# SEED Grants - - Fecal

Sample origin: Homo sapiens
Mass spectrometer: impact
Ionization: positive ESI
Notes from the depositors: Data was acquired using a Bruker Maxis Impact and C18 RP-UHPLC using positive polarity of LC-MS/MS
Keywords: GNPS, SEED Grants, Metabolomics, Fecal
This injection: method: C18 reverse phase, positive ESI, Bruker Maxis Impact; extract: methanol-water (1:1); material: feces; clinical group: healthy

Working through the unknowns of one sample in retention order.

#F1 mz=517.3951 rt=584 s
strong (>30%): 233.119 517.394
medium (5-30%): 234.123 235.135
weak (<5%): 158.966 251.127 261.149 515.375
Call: Formula candidates: C32H53O5+ (score 0.09, explains 90%). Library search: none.

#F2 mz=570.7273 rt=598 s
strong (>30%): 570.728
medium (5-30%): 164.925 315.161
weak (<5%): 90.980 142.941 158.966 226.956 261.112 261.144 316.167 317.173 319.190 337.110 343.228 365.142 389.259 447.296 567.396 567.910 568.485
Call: Reads as inorganic or metal-containing ion. This scan alone may not settle the call.

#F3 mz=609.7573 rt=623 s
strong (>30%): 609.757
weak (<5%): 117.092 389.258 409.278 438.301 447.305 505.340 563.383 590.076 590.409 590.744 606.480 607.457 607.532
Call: Reads as inorganic or metal-containing ion. This scan alone may not settle the call.
